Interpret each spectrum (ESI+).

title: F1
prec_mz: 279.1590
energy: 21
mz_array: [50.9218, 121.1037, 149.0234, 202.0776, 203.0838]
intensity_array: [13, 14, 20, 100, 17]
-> Composition C16H23O4+; not identified further. This scan alone may not settle the call. Some main peaks are unassigned, so the spectrum may be mixed. Elutes at 178 s.

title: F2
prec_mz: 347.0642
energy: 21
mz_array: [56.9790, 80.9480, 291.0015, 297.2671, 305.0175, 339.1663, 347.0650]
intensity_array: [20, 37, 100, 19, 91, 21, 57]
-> Mass differences fit C3H6 to 305.0175, C4H8 to 291.0015. Elutes at 178 s.

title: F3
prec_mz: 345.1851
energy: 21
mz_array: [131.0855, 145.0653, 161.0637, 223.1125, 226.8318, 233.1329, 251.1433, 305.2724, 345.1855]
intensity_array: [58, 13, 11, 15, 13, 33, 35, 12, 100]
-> Tentative composition C24H25O2+. Estimated probability 0.76. Elutes at 179 s.
Peak assignments: 131.0855 C10H11+ | 145.0653 C10H9O+ | 223.1125 C16H15O+ | 233.1329 C18H17+ | 251.1433 C18H19O+ (C6H6O lost) | 345.1855 precursor

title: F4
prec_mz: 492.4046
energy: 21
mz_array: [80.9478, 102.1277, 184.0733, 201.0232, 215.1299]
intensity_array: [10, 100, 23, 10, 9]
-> Tentative composition C30H54NO4+. This scan alone may not settle the call. Estimated probability 0.70. Elutes at 179 s.
Peak assignments: 102.1277 C6H16N+ | 184.0733 C9H12O4+•

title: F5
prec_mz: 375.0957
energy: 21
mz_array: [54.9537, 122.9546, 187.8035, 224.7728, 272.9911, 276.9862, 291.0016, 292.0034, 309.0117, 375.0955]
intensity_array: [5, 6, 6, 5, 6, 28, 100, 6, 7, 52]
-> Tentative formulas, best first: C20H24BrO2+, score 0.18. Elutes at 179 s.

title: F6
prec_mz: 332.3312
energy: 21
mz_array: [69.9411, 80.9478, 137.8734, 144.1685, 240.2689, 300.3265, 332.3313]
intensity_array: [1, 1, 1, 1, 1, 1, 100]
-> Tentative composition C23H42N+. Elutes at 180 s.

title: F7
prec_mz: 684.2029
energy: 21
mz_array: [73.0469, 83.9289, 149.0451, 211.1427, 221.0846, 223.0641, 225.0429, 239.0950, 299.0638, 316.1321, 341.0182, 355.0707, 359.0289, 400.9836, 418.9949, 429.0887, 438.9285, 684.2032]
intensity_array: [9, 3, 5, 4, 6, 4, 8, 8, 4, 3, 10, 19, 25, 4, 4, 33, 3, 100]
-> Reads as siloxane background ion. Estimated probability 0.95. Elutes at 180 s.

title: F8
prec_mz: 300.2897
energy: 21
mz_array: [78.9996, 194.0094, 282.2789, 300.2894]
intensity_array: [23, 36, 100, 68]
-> Ion C18H38NO2+, likely [M+H]+ of C18H37NO2; structure open. Estimated probability 0.78. Elutes at 181 s.
Peak assignments: 282.2789 C18H36NO+ (H2O lost) | 300.2894 precursor

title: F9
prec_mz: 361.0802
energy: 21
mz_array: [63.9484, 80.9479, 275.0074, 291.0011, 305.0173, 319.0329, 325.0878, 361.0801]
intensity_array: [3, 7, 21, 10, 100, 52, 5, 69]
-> Reads as metal adduct ion. Estimated probability 0.75. Elutes at 181 s.

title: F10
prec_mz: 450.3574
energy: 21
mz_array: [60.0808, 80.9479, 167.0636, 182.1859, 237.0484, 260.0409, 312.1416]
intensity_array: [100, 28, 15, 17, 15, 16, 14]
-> Tentative composition C27H48NO4+. This scan alone may not settle the call. Some main peaks are unassigned, so the spectrum may be mixed. Elutes at 181 s.

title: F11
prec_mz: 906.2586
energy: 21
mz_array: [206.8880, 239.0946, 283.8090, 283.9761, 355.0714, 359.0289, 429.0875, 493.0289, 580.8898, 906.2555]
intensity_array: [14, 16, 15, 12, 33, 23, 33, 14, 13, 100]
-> Reads as siloxane background ion. This scan alone may not settle the call. Estimated probability 0.93. Elutes at 182 s.

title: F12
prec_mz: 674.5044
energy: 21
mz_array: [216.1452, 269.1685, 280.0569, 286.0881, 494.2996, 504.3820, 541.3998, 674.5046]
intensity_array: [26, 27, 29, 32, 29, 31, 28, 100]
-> Composition C33H72NO12+; not identified further. This scan alone may not settle the call. Elutes at 182 s.

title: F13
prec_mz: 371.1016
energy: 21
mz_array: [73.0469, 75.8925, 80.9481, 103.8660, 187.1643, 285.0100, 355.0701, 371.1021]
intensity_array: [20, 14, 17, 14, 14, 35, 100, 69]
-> Reads as siloxane background ion. Estimated probability 0.95. Elutes at 182 s.

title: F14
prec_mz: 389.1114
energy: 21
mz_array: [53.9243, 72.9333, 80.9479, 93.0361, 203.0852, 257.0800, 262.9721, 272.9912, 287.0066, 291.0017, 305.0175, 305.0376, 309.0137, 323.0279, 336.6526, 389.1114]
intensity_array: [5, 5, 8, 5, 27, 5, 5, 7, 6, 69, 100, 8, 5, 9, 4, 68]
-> Reads as metal adduct ion. Estimated probability 0.75. Elutes at 182 s.

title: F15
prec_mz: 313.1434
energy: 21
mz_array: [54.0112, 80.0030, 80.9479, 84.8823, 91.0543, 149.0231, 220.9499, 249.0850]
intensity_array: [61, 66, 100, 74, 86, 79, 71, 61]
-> Tentative composition C19H21O4+. Some main peaks are unassigned, so the spectrum may be mixed. Elutes at 182 s.

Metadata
Sample origin: Homo sapiens; human cytomegalovirus
Instrument: Thermo Orbitrap Exploris 240
Time: 72 hours post infection
Method: positive mode, reversed phase C18
Treatment: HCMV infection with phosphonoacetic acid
Material: cultured primary fibroblast cells
Strain: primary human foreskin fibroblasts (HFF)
Dose: 100 ug/mL
Study: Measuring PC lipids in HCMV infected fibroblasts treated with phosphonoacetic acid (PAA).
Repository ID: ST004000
